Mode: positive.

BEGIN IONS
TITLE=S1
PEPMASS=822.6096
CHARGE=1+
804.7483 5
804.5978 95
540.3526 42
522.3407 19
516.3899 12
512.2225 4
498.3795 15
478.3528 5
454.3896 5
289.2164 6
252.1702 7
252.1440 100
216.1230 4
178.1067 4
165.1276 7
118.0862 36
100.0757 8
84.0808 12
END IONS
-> Precursor loses H2O to 804.5978. By mass alone: 165.1276 C11H17O+, 118.0862 C5H12NO2+, 100.0757 C5H10NO+, 84.0808 C5H10N+. RT 8.9 min.

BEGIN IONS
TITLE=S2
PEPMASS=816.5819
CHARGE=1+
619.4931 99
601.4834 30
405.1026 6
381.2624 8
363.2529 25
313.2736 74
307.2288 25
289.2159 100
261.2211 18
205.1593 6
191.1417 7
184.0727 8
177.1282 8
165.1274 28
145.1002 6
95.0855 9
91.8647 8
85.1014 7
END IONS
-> By mass alone: 165.1274 C11H17O+, 95.0855 C7H11+, 85.1014 C6H13+. RT 9.1 min.

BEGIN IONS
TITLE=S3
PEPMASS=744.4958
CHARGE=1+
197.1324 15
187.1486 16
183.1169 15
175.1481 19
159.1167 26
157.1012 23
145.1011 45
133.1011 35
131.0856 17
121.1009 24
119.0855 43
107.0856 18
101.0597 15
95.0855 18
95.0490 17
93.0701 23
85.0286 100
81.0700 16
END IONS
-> By mass alone: 159.1167 C12H15+, 157.1012 C12H13+, 145.1011 C11H13+, 133.1011 C10H13+, 131.0856 C10H11+, 121.1009 C9H13+, 119.0855 C9H11+, 107.0856 C8H11+, 101.0597 C5H9O2+, 95.0855 C7H11+, 93.0701 C7H9+, 85.0286 C4H5O2+, 81.0700 C6H9+. Tentative formulas, best first: C43H71NO7P+ (100% of fragment height). RT 7.6 min.

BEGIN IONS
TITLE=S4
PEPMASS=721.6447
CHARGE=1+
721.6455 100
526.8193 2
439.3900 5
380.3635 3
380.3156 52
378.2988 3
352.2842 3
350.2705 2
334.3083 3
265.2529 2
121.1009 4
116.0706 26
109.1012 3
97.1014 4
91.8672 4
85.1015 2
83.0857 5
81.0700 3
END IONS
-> By mass alone: 121.1009 C9H13+, 116.0706 C5H10NO2+, 97.1014 C7H13+, 83.0857 C6H11+, 81.0700 C6H9+. Tentative formulas, best first: C44H85N2O5+ (88% of fragment height). RT 9.1 min.

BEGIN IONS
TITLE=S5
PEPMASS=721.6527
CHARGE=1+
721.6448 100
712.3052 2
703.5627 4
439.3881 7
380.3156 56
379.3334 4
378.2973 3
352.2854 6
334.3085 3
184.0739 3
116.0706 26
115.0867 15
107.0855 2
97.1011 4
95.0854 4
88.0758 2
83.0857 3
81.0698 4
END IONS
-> By mass alone: 116.0706 C5H10NO2+, 115.0867 C5H11N2O+, 97.1011 C7H13+, 95.0854 C7H11+, 83.0857 C6H11+, 81.0698 C6H9+. RT 7.9 min.

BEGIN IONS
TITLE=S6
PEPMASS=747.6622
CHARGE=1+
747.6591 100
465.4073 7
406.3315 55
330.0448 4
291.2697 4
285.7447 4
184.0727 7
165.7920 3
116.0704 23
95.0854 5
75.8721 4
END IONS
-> By mass alone: 116.0704 C5H10NO2+, 95.0854 C7H11+. Tentative formulas, best first: C46H87N2O5+ (80% of fragment height). RT 8.5 min.

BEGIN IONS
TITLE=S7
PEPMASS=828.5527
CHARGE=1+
828.5438 21 C46H80NNaO8P+ precursor
785.7248 5
769.4772 37 C43H71NaO8P+
645.4843 100
527.8525 5
425.0529 5
339.2900 9 C21H39O3+
330.2833 5
195.1287 5
184.0733 75
146.9818 88 C2H5NaO4P+
138.9372 5
117.0695 6 C9H9+
109.1017 7 C8H13+
95.0856 7 C7H11+
93.0700 11 C7H9+
86.0965 65 C5H12N+
81.0700 8 C6H9+
END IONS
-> Best ion formula, uncertain: C46H80NNaO8P+. Likely class: Glycerophospholipids. RT 8.7 min.

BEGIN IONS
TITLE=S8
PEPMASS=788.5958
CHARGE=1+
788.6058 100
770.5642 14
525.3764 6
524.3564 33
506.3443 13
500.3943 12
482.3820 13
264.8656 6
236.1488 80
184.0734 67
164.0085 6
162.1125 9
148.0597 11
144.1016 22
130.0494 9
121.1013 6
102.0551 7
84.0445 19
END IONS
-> By mass alone: 162.1125 C7H16NO3+, 130.0494 C5H8NO3+, 121.1013 C9H13+, 102.0551 C4H8NO2+, 84.0445 C4H6NO+. Possible markers: 84.0445 (glutamate or glutamine fragment). RT 9.1 min.

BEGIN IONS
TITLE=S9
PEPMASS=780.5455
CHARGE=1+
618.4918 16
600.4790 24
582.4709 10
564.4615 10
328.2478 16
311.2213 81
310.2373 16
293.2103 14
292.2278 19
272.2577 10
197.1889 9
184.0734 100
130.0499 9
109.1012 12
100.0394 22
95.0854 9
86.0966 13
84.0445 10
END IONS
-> Precursor loses C6H10O5 to 618.4918. By mass alone: 130.0499 C5H8NO3+, 109.1012 C8H13+, 100.0394 C4H6NO2+, 95.0854 C7H11+, 86.0966 C5H12N+, 84.0445 C4H6NO+. RT 7.8 min.

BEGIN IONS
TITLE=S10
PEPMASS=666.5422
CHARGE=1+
666.5415 53 C38H72N3O6+ precursor
444.3428 4 C23H46N3O5+
426.3333 7 C23H44N3O4+
408.3219 5 C23H42N3O3+
390.3122 2
355.2935 5
294.2429 5 C18H32NO2+
266.2481 7 C17H32NO+
237.2210 10 C16H29O+
190.1186 3
173.0922 2
172.1079 10 C7H14N3O2+
133.0970 19 C5H13N2O2+
127.0864 4 C6H11N2O+
116.0706 36 C5H10NO2+
115.0865 100 C5H11N2O+
91.8656 4
83.0855 3
END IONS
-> Best ion formula, uncertain: C38H72N3O6+. RT 8.9 min.

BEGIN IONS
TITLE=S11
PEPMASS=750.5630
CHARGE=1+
750.5623 100 C42H76N3O8+ precursor
504.7415 3
204.0979 26 C7H14N3O4+ (piece *C1C(N=C(N)N)C(O)C(O)C1(O)CO)
186.0874 4 C7H12N3O3+
183.1389 3 C11H19O2+
126.0662 10 C5H8N3O+
97.0396 2 C4H5N2O+
84.0557 6 C3H6N3+
END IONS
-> [M+H]+ of C42H75N3O8, probably bacteriohopane-,32,33,34-triol-35-cyclitolguanine, CC(CCC(O)C(O)C(O)COC1C(N=C(N)N)C(O)C(O)C1(O)CO)C1CCC2(C)C1CCC1(C)C2CCC2C3(C)CCCC(C)(C)C3CCC21C. Likely class: Prenol lipids. RT 6.8 min.
Ranked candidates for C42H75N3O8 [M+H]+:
- bacteriohopane-,32,33,34-triol-35-cyclitolguanine, CC(CCC(O)C(O)C(O)COC1C(N=C(N)N)C(O)C(O)C1(O)CO)C1CCC2(C)C1CCC1(C)C2CCC2C3(C)CCCC(C)(C)C3CCC21C 76%
- other 24%

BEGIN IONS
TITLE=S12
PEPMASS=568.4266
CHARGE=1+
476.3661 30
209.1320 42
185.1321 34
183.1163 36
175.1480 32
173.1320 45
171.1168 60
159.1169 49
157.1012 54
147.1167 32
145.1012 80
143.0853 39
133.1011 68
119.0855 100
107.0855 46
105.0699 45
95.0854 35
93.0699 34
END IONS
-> By mass alone: 173.1320 C13H17+, 171.1168 C13H15+, 159.1169 C12H15+, 157.1012 C12H13+, 147.1167 C11H15+, 145.1012 C11H13+, 143.0853 C11H11+, 133.1011 C10H13+, 119.0855 C9H11+, 107.0855 C8H11+, 105.0699 C8H9+, 95.0854 C7H11+, 93.0699 C7H9+. Tentative formulas, best first: C38H54N3O+ (96% of fragment height). RT 9.0 min.

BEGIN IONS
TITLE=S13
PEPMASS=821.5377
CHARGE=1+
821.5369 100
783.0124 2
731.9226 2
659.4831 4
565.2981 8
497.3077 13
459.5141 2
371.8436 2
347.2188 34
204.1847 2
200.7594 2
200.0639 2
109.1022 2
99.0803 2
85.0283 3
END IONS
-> Precursor loses C6H10O5 to 659.4831. By mass alone: 85.0283 C4H5O2+. RT 9.1 min.

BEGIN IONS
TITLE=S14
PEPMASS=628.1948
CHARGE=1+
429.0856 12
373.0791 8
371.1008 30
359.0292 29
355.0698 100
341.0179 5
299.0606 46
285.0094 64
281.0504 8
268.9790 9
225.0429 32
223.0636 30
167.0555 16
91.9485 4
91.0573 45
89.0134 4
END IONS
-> Likely siloxane background ion. RT 8.7 min.

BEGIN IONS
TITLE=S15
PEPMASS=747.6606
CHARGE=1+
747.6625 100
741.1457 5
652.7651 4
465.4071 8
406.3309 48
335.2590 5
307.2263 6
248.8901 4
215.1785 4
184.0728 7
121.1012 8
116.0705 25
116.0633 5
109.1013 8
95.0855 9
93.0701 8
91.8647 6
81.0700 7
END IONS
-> By mass alone: 121.1012 C9H13+, 116.0705 C5H10NO2+, 109.1013 C8H13+, 95.0855 C7H11+, 93.0701 C7H9+, 81.0700 C6H9+. Tentative formulas, best first: C46H87N2O5+ (74% of fragment height). RT 9.1 min.

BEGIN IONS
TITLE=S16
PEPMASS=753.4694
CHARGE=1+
753.4695 13 C46H66NaO7+ precursor
589.4009 23 C40H54NaO2+
187.0577 100 C6H12NaO5+
183.1167 3
175.1482 3
173.1323 3
171.1169 5 C13H15+
159.1168 5 C12H15+
157.1010 5 C12H13+
145.1009 10 C11H13+
143.0859 4
135.1166 3
133.1012 7 C10H13+
121.1012 4 C9H13+
119.0855 12 C9H11+
107.0856 6 C8H11+
105.0698 5 C8H9+
93.0699 6 C7H9+
END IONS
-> Likely formula C46H66O7 ([M+Na]+, ion C46H66NaO7+). Likely class: Prenol lipids. RT 6.9 min.
Ranked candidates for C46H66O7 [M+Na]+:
- Myxoxanthophyll, CC(C=CC=C(C)C=CC=C(C)C=CC(OC1OC(C)C(O)C(O)C1O)C(C)(C)O)=CC=CC=C(C)C=CC=C(C)C=CC1=C(C)CC(O)CC1(C)C 16%
- other 84%

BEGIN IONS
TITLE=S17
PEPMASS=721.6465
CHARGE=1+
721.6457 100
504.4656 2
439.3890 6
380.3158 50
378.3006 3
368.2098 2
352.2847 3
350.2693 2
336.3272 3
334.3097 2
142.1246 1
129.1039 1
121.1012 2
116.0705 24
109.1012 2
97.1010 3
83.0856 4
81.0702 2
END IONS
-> By mass alone: 116.0705 C5H10NO2+, 97.1010 C7H13+, 83.0856 C6H11+. Tentative formulas, best first: C44H85N2O5+ (93% of fragment height). RT 8.7 min.

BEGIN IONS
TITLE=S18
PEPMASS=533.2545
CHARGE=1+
533.2544 100 C33H33N4O3+ precursor
515.2439 91 C33H31N4O2+
505.2567 6
501.2224 2
500.2181 12 C32H28N4O2+•
487.2459 4
396.2844 3
253.9657 2
192.0446 2
105.9092 2
END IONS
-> Likely formula C33H32N4O3 ([M+H]+, ion C33H33N4O3+). Likely class: Tetrapyrroles and derivatives. RT 7.6 min.

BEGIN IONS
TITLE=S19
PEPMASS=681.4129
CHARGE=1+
681.4124 100 C42H58NaO6+ precursor
621.3895 6 C40H54NaO4+
603.3808 15
527.3129 14
495.8580 5
292.3660 4
253.0591 4
124.0710 4
END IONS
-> [M+Na]+ of C42H58O6; best candidate, uncertain: Fucoxanthin, CC(=O)OC1CC(C)(C)C(=C=CC(C)=CC=CC(C)=CC=CC=C(C)C=CC=C(C)C(=O)CC23OC2(C)CC(O)CC3(C)C)C(C)(O)C1. Likely class: Prenol lipids. RT 6.9 min.
Ranked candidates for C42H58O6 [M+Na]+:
- Fucoxanthin, CC(=O)OC1CC(C)(C)C(=C=CC(C)=CC=CC(C)=CC=CC=C(C)C=CC=C(C)C(=O)CC23OC2(C)CC(O)CC3(C)C)C(C)(O)C1 51%
- CC(=O)OC1CC(C)(C)C(=CCC(C)=CC=CC(C)=CC=CC=C(C)C=CC=C(C)C(=O)CC23OC2(C)CC(O)C2CC23C)C(C)(O)C1 5%
- CC(=O)OC1CC(O)C(=C=C(C)C(C)=CC=CC(C)=CC=CC=C(C)C=CC=C(C)C(=O)CC23OC2(C)CC(O)CC3(C)C)C(C)(C)C1 4%
- CC(=O)OC1CC(C)(C)C(=CCC(C)=CC=CC(C)=CC=CC=C(C)C=CC=C(C)C(=O)CC23OC2(C)CC(O)CC32CC2)C(C)(O)C1 4%
- CC(=O)OC1CC(C)(C)C2(C=CC(C)=CC=CC(C)=CC=CC=C(C)C=CC=C(C)C(=O)CC34OC3(C)CC(O)CC4(C)C)OC2(C)C1 4%
- other 32%

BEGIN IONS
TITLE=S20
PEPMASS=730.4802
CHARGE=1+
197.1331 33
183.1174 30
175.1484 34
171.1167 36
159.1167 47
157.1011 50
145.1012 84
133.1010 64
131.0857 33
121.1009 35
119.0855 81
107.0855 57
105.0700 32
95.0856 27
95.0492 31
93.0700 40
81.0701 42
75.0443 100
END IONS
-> By mass alone: 171.1167 C13H15+, 159.1167 C12H15+, 157.1011 C12H13+, 145.1012 C11H13+, 133.1010 C10H13+, 131.0857 C10H11+, 121.1009 C9H13+, 119.0855 C9H11+, 107.0855 C8H11+, 105.0700 C8H9+, 95.0856 C7H11+, 95.0492 C6H7O+, 93.0700 C7H9+, 81.0701 C6H9+, 75.0443 C3H7O2+. Tentative formulas, best first: C42H69NO7P+ (100% of fragment height). RT 6.8 min.

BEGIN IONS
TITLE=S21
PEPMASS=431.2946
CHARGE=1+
203.1429 31 C14H19O+
185.1321 8 C14H17+
161.0963 13 C11H13O+
159.1167 8 C12H15+
157.1006 16 C12H13+
147.1168 9 C11H15+
145.1009 14 C11H13+
143.0856 12 C11H11+
137.0961 9 C9H13O+
133.1011 12 C10H13+
133.0647 100 C9H9O+
131.0856 12 C10H11+
121.1013 11 C9H13+
119.0856 22 C9H11+
107.0855 10 C8H11+
105.0698 15 C8H9+
95.0855 10 C7H11+
93.0699 12 C7H9+
END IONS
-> Likely formula C30H38O2 ([M+H]+, ion C30H39O2+). RT 7.9 min.
Ranked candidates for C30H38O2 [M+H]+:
- CC(C=O)=CC=CC(C)=CC=CC=C(C)C=CC=C(C)C=CC1=C(C)C(=O)CCC1(C)C (in silico) 14%
- other 86%

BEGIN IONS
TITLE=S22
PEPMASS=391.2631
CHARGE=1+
203.1429 33 C14H19O+
161.0959 22 C11H13O+
159.1165 19 C12H15+
157.1015 20 C12H13+
149.0232 60
147.1169 18 C11H15+
145.1010 18 C11H13+
137.0962 14 C9H13O+
133.1008 20 C10H13+
133.0647 100 C9H9O+
121.1011 18 C9H13+
121.0651 18 C8H9O+
119.0854 33 C9H11+
107.0855 17 C8H11+
105.0699 29 C8H9+
95.0855 18 C7H11+
93.0698 23 C7H9+
81.0701 16 C6H9+
END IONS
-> Best ion formula, uncertain: C27H35O2+. RT 6.8 min.
Ranked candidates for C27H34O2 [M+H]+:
- CC(C=CC=O)=CC=CC=C(C)C=CC=C(C)C=CC1=C(C)C(=O)CCC1(C)C (in silico) 21%
- other 79%

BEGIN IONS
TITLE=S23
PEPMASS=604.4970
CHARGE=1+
586.4842 14 C34H68NO4S+
489.3527 5
426.3615 7
380.2833 6 C19H42NO4S+
352.2519 90 C17H38NO4S+
349.2524 5
334.2406 100 C17H36NO3S+
252.2684 14 C17H34N+
124.0064 39 C2H6NO3S+
109.1013 9 C8H13+
95.0857 6 C7H11+
83.0857 4 C6H11+
END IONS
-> Likely formula C34H69NO5S ([M+H]+, ion C34H70NO5S+). Likely class: Fatty Acyls. RT 7.7 min.
Ranked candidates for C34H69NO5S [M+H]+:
- 2-(heptadecanoylamino)-3-hydroxyheptadecane-1-sulfonic acid, CCCCCCCCCCCCCCCCC(=O)NC(CS(=O)(=O)O)C(O)CCCCCCCCCCCCCC 16%
- other 84%

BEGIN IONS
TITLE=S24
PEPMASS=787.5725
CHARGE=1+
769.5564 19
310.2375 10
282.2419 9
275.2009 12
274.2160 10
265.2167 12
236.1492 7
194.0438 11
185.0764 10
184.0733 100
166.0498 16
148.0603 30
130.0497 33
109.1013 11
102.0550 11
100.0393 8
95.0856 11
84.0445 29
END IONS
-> By mass alone: 130.0497 C5H8NO3+, 109.1013 C8H13+, 102.0550 C4H8NO2+, 100.0393 C4H6NO2+, 95.0856 C7H11+, 84.0445 C4H6NO+. Possible markers: 84.0445 (glutamate or glutamine fragment). RT 9.1 min.

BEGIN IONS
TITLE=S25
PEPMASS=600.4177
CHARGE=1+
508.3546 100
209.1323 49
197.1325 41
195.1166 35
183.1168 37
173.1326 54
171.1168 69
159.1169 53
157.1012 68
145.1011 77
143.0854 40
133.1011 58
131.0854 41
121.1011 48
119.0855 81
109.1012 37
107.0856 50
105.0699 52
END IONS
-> By mass alone: 173.1326 C13H17+, 171.1168 C13H15+, 159.1169 C12H15+, 157.1012 C12H13+, 145.1011 C11H13+, 143.0854 C11H11+, 133.1011 C10H13+, 131.0854 C10H11+, 121.1011 C9H13+, 119.0855 C9H11+, 109.1012 C8H13+, 107.0856 C8H11+, 105.0699 C8H9+. Tentative formulas, best first: C36H59NO4P+ (100% of fragment height). RT 7.0 min.

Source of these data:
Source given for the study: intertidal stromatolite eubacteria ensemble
Mass spectrometer: Q Exactive
Preparation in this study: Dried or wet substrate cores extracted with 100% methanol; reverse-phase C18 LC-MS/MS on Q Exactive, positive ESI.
Sample: material: stromatolite substrate core; time: day 1; extract: methanol (100%); method: C18 reverse phase, positive ESI, Q Exactive; core depth: middle; setting: Lower of pool
Title: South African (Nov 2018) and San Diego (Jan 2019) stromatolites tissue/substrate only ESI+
